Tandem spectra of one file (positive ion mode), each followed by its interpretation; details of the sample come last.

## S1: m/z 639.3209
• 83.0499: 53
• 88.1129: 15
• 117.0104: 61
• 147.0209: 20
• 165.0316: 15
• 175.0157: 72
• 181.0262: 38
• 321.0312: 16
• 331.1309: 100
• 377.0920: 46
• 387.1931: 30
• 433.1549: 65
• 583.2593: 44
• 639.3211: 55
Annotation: Losses from the precursor: C4H8 to 583.2593. Small ions: 88.1129 C5H14N+. RT 4.7 min.

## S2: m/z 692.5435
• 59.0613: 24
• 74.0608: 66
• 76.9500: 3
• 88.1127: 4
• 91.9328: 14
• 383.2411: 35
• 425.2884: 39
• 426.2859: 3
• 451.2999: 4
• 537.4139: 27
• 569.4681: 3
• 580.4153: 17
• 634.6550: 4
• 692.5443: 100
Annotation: Small ions: 88.1127 C5H14N+, 74.0608 C3H8NO+, 59.0613 C2H7N2+. RT 4.7 min.

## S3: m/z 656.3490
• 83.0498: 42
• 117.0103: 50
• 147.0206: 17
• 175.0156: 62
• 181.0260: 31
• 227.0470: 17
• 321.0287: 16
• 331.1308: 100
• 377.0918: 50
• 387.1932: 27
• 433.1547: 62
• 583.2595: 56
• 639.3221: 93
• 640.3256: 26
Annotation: Losses from the precursor: NH3 to 639.3221. RT 4.8 min.

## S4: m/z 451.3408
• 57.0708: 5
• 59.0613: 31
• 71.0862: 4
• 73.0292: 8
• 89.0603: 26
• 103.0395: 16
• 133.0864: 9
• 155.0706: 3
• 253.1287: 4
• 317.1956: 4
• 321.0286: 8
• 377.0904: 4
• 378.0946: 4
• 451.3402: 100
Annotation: Small ions: 103.0395 C4H7O3+, 89.0603 C4H9O2+, 73.0292 C3H5O2+, 71.0862 C5H11+, 59.0613 C2H7N2+, 57.0708 C4H9+. Commonly read as 89.0603 (polyethylene glycol unit), though other structures fit. RT 4.8 min.

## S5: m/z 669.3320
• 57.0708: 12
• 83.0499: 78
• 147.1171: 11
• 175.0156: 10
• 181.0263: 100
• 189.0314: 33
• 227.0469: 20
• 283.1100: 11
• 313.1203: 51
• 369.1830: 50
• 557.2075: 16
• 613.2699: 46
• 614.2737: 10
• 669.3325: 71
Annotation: C34H55O9P2+; most likely C34H54O9P2 as [M+H]+. No structure assigned. RT 4.8 min.
Peak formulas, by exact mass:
57.0708: C4H9+
83.0499: C5H7O+
147.1171: C11H15+
175.0156: C6H8O4P+
181.0263: C5H10O5P+
189.0314: C7H10O4P+
227.0469: C10H12O4P+
283.1100: C14H20O4P+
313.1203: C15H22O5P+
369.1830: C19H30O5P+
557.2075: C26H39O9P2+
613.2699: C30H47O9P2+ (loss of C4H8)
669.3325: C34H55O9P2+ (precursor)
Ranked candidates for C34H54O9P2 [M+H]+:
COP(=O)(OCC1(CO)COP(=O)(Oc2ccc(C(C)(C)C)cc2C(C)(C)C)OC1)Oc1ccc(C(C)(C)C)cc1C(C)(C)C (in silico) (0.19)
not listed (0.81)

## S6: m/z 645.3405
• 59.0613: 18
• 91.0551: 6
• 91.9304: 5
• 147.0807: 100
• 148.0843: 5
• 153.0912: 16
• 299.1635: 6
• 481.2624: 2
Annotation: Small ions: 91.0551 C7H7+, 59.0613 C2H7N2+. RT 4.8 min.

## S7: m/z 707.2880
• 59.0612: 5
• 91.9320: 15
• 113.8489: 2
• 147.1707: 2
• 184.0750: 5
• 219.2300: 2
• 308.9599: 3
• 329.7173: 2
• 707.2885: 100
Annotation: Best ion formula, uncertain: C34H54KO9P2+. Another ion of the same compound would help confirm this. RT 4.8 min.

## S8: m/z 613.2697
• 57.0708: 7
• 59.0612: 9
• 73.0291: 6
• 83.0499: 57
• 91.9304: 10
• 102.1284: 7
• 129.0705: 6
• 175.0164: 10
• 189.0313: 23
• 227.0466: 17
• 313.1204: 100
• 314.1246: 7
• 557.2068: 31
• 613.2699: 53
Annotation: Losses from the precursor: C4H8 to 557.2068. Small ions: 129.0705 C10H9+, 102.1284 C6H16N+, 73.0291 C3H5O2+, 59.0612 C2H7N2+, 57.0708 C4H9+. RT 4.8 min.

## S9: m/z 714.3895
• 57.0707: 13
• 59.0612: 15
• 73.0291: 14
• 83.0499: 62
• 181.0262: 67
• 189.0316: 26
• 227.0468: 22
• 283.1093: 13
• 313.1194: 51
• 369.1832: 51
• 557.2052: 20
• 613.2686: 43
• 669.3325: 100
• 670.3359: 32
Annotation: Losses from the precursor: C2H7N to 669.3325. Small ions: 73.0291 C3H5O2+, 59.0612 C2H7N2+, 57.0707 C4H9+. RT 4.8 min.

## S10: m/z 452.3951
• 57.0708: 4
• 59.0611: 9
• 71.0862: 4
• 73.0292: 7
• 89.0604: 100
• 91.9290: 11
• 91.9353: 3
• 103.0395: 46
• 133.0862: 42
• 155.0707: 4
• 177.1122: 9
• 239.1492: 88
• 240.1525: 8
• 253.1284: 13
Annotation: Likely CCCCCCCCCCCCCCOCCOCCOCCOCCOCCO or a close isomer (C24H50O6, [M+NH4]+). Class: Organooxygen compounds. RT 4.8 min.
Peak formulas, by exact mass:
73.0292: C3H5O2+
103.0395: C4H7O3+
155.0707: C8H11O3+
239.1492: C10H23O6+
Ranked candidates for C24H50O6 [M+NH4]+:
CCCCCCCCCCCCCCOCCOCCOCCOCCOCCO (0.73)
not listed (0.27)

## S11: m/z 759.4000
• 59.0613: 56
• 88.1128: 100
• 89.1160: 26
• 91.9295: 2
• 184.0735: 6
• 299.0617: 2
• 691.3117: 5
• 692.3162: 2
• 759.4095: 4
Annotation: Small ions: 88.1128 C5H14N+, 59.0613 C2H7N2+. RT 4.9 min.

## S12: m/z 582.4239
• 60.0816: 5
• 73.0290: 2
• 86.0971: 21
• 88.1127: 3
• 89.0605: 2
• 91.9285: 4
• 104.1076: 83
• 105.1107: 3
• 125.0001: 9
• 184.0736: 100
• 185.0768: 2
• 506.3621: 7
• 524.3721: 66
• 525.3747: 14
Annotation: Small ions: 104.1076 C5H14NO+, 86.0971 C5H12N+. Commonly read as 104.1076 (choline), though other structures fit. RT 4.9 min.

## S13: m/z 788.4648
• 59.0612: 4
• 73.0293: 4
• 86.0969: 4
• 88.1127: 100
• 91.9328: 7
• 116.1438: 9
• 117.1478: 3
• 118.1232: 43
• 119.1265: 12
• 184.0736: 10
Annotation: Small ions: 118.1232 C6H16NO+, 116.1438 C7H18N+, 88.1127 C5H14N+. RT 4.9 min.

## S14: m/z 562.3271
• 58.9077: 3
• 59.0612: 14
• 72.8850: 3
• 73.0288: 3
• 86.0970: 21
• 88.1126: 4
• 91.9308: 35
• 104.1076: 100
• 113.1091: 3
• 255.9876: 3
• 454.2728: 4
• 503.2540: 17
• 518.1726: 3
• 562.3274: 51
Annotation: Tentatively the lipid LPC 18:0 (C26H54NO7P, [M+K]+). RT 4.9 min.
Peak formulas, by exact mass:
86.0970: C5H12N+
88.1126: C5H14N+
104.1076: C5H14NO+
503.2540: C23H45KO7P+ (loss of C3H9N)
562.3274: C26H54KNO7P+ (precursor)

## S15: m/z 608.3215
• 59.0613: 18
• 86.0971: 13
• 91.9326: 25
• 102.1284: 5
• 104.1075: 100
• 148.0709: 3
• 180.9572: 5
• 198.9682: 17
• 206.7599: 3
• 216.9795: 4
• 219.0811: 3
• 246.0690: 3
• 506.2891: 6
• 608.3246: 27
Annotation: Small ions: 104.1075 C5H14NO+, 102.1284 C6H16N+, 86.0971 C5H12N+, 59.0613 C2H7N2+. Commonly read as 104.1075 (choline), though other structures fit. RT 4.9 min.

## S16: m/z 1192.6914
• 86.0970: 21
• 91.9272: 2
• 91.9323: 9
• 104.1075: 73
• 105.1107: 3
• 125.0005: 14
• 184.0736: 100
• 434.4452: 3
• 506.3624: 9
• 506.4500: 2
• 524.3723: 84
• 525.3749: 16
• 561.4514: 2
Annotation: Small ions: 104.1075 C5H14NO+, 86.0970 C5H12N+. Commonly read as 104.1075 (choline), though other structures fit. RT 4.9 min.

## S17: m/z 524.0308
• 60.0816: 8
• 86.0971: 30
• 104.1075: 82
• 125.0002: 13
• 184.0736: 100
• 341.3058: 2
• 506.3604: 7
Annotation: Small ions: 104.1075 C5H14NO+, 86.0971 C5H12N+, 60.0816 C3H10N+. Commonly read as 104.1075 (choline), though other structures fit. RT 4.9 min.

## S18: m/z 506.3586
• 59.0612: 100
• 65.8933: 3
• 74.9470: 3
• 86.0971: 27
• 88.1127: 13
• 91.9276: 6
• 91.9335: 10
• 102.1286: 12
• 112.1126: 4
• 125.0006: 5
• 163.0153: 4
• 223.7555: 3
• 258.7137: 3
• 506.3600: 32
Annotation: The ion is C26H53NO6P+. A better scan would help confirm this. Much of the strong signal is not assigned to this ion. RT 4.9 min.

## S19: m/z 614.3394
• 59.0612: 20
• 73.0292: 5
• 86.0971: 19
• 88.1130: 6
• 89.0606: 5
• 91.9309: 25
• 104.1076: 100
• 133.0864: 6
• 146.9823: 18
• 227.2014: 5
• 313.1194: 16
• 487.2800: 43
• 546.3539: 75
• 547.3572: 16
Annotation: Small ions: 104.1076 C5H14NO+, 89.0606 C4H9O2+, 88.1130 C5H14N+, 86.0971 C5H12N+, 73.0292 C3H5O2+, 59.0612 C2H7N2+. Commonly read as 104.1076 (choline), 86.0971 (leucine or isoleucine immonium), though other structures fit. RT 4.9 min.

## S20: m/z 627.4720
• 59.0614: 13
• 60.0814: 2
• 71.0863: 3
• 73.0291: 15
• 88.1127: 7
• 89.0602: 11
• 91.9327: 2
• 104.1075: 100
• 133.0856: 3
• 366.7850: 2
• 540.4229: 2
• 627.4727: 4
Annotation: Tentative formulas, best first: C38H63N2O5+ (77% of fragment height). Small ions: 104.1075 C5H14NO+, 89.0602 C4H9O2+, 88.1127 C5H14N+, 73.0291 C3H5O2+, 59.0614 C2H7N2+. Commonly read as 104.1075 (choline), though other structures fit. RT 4.9 min.

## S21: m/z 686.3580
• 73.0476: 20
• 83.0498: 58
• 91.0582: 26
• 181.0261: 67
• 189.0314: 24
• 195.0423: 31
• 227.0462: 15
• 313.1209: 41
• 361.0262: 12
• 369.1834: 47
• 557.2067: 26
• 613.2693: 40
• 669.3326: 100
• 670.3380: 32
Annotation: Best ion formula, uncertain: C34H58NO9P2+. RT 5.0 min.
Peak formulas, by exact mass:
83.0498: C5H7O+
181.0261: C5H10O5P+
189.0314: C7H10O4P+
195.0423: C6H12O5P+
227.0462: C10H12O4P+
313.1209: C15H22O5P+
369.1834: C19H30O5P+
557.2067: C26H39O9P2+
613.2693: C30H47O9P2+ (loss of C4H11N)
669.3326: C34H55O9P2+ (loss of NH3)

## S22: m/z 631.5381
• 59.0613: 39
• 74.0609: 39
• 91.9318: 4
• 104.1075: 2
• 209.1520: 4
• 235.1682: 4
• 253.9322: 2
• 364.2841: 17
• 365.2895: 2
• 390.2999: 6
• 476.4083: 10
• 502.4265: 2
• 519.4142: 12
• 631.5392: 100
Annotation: Tentative formulas, best first: C39H71N2O4+ (81% of fragment height). Small ions: 104.1075 C5H14NO+, 74.0609 C3H8NO+, 59.0613 C2H7N2+. RT 5.0 min.

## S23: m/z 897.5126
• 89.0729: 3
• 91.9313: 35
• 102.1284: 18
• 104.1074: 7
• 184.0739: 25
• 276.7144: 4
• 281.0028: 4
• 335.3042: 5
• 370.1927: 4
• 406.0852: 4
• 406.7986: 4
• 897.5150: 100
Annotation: Small ions: 104.1074 C5H14NO+, 102.1284 C6H16N+. Commonly read as 104.1074 (choline), though other structures fit. RT 5.0 min.

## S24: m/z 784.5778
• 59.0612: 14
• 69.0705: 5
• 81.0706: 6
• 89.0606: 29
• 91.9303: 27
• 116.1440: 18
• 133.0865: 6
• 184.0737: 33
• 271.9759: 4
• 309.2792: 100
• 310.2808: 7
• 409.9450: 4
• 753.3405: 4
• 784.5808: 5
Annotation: Small ions: 116.1440 C7H18N+, 89.0606 C4H9O2+, 81.0706 C6H9+, 69.0705 C5H9+, 59.0612 C2H7N2+. Commonly read as 89.0606 (polyethylene glycol unit), though other structures fit. RT 5.0 min.

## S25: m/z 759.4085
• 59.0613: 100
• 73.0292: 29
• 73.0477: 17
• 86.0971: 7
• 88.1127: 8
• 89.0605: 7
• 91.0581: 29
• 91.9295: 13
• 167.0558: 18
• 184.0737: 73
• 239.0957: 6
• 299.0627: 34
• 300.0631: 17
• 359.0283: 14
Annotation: Small ions: 89.0605 C4H9O2+, 88.1127 C5H14N+, 86.0971 C5H12N+, 73.0292 C3H5O2+, 59.0613 C2H7N2+. RT 5.0 min.

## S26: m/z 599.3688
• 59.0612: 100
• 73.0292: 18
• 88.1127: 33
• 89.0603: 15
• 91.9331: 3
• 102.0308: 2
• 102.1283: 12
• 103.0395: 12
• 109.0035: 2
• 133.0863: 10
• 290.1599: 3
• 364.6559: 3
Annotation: Small ions: 103.0395 C4H7O3+, 102.1283 C6H16N+, 89.0603 C4H9O2+, 88.1127 C5H14N+, 73.0292 C3H5O2+, 59.0612 C2H7N2+. Commonly read as 89.0603 (polyethylene glycol unit), though other structures fit. RT 5.0 min.

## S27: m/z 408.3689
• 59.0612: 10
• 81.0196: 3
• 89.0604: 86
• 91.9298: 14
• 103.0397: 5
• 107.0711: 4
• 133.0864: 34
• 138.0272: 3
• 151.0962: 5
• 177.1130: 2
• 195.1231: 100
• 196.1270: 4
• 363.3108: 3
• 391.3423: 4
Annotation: [M+NH4]+ of C22H46O5; a weak lead is 2-[2-[2-(2-tetradecoxyethoxy)ethoxy]ethoxy]ethanol, CCCCCCCCCCCCCCOCCOCCOCCOCCO or something close to it. Class: Organooxygen compounds. RT 5.0 min.
Peak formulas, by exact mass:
103.0397: C4H7O3+
151.0962: C6H15O4+
195.1231: C8H19O5+
Ranked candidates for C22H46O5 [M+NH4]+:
2-[2-[2-(2-tetradecoxyethoxy)ethoxy]ethoxy]ethanol, CCCCCCCCCCCCCCOCCOCCOCCOCCO (0.62)
not listed (0.38)

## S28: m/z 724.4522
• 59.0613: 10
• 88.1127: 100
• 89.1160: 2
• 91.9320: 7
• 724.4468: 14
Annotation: Small ions: 88.1127 C5H14N+, 59.0613 C2H7N2+. RT 5.0 min.

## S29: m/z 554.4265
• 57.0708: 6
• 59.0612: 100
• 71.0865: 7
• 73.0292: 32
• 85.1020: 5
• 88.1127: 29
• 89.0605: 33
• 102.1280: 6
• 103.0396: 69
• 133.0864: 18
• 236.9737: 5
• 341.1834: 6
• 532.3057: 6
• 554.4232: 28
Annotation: Small ions: 103.0396 C4H7O3+, 102.1280 C6H16N+, 89.0605 C4H9O2+, 88.1127 C5H14N+, 73.0292 C3H5O2+, 71.0865 C5H11+, 59.0612 C2H7N2+, 57.0708 C4H9+. Commonly read as 89.0605 (polyethylene glycol unit), though other structures fit. RT 5.0 min.

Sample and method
Organism or sample type: Homo sapiens
Acquired on: Q-Exactive
Preparation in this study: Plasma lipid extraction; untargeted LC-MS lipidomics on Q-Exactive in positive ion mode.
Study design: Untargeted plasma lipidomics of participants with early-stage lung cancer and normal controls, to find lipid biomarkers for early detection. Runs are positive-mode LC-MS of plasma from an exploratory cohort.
Method: positive mode LC-MS, Q-Exactive
Clinical group: early-stage lung cancer
Material: plasma
Data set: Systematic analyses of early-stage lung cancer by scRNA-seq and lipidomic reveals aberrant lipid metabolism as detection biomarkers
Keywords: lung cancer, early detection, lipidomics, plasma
